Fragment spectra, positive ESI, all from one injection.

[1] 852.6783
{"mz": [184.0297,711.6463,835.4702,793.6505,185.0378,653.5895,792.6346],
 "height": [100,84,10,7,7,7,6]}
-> Tentative composition C50H95NO7P+. A better scan would help confirm this. (p = 0.70). Observed at 56.1 min.

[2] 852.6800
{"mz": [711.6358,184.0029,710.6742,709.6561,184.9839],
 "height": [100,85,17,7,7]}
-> Tentative composition C50H95NO7P+. A better scan would help confirm this. (p = 0.70). Observed at 55.0 min.
Peaks: 184.9839 C3H6O7P+; 709.6561 C45H90O3P+; 711.6358 C44H88O4P+

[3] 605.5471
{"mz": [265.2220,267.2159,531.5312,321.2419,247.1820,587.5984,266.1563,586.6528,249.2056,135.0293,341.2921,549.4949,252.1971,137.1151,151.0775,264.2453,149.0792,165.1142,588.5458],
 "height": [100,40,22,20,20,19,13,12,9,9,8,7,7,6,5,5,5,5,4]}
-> Composition C39H73O4+; not identified further. A better scan would help confirm this. Observed at 55.8 min.

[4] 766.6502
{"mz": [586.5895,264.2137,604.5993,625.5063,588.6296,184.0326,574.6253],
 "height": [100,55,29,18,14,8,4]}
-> Probably HexCer 40:1;O2, C46H89NO8, as [M+H-H2O]+. (p = 0.77). Observed at 54.9 min.
Peaks: 574.6253 C40H80N+; 586.5895 C40H76NO+; 604.5993 C40H78NO2+

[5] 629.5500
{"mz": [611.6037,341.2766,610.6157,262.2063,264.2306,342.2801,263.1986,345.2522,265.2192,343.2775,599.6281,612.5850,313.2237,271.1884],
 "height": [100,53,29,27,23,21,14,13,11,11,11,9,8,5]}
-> Tentative composition C41H73O4+. A better scan would help confirm this. Some main peaks are unassigned, so the spectrum may be mixed. Observed at 55.1 min.

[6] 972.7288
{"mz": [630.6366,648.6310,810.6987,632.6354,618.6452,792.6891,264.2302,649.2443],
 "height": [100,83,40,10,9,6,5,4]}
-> Tentative composition C54H102NO13+. A better scan would help confirm this. Observed at 55.6 min.

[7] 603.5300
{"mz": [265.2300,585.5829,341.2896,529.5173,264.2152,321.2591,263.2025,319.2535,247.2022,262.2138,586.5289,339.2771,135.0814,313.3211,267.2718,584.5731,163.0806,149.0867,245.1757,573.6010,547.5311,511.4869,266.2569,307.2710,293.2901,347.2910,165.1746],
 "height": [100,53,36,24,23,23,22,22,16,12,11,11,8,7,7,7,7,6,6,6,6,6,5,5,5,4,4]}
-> Tentative composition C39H71O4+. A better scan would help confirm this. Observed at 55.0 min.

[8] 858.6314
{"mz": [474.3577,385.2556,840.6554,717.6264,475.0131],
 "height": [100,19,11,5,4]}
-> Probably PE 46:6, C51H90NO8P, as [M+H-H2O]+. (p = 0.70). Observed at 55.8 min.
Peaks: 717.6264 C46H86O3P+

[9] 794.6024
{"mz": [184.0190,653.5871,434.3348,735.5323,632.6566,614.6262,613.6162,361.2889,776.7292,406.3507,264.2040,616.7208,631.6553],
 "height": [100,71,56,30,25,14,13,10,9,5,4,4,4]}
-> Tentative composition C46H85NO7P+. Observed at 55.5 min.

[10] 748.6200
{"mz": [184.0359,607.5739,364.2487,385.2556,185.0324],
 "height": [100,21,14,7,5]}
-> Probably PC O-34:0, C42H86NO7P, as [M+H]+. (p = 0.89). Observed at 55.9 min.
Peaks: 184.0359 C4H11NO5P+

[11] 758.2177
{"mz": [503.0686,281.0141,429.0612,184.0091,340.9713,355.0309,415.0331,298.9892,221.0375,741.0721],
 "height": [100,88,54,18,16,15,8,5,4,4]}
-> Reads as siloxane background ion. A better scan would help confirm this. (p = 0.93). Observed at 55.4 min.

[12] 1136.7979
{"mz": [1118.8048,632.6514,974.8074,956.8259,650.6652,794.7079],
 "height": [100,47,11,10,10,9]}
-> Tentative composition C60H114NO18+. A better scan would help confirm this. Some main peaks are unassigned, so the spectrum may be mixed. Observed at 55.6 min.

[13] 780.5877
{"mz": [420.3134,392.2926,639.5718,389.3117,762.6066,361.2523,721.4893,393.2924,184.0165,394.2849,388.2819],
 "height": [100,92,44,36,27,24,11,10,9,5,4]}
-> Probably PE O-40:5, C45H82NO7P, as [M+H]+. A better scan would help confirm this. (p = 0.73). Observed at 55.7 min.
Peaks: 361.2523 C26H33O+; 388.2819 C24H38NO3+; 392.2926 C27H38NO+

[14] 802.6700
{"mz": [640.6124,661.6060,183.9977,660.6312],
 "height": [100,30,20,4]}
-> Tentative composition C46H92NO9+. A better scan would help confirm this. (p = 0.81). Observed at 55.1 min.
Peaks: 640.6124 C44H80O2+•

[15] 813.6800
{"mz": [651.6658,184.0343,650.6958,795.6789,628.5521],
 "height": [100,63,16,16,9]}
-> Tentative composition C47H94N2O6P+. A better scan would help confirm this. (p = 0.69). Observed at 55.5 min.

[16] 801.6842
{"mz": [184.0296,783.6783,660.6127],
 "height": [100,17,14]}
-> Likely formula C46H93N2O6P ([M+H]+, ion C46H94N2O6P+). (p = 0.77). Observed at 56.3 min.

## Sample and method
Organism or sample type: Homo sapiens
Instrument: LTQ Orbitrap Velos
Preparation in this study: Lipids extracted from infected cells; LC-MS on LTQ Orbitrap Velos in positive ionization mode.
Dose: MOI 5
Treatment: icSARS-CoV infection
Strain: 2B4
Method: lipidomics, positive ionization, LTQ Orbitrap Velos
Material: cells
Time: 72 h post-infection
Dataset: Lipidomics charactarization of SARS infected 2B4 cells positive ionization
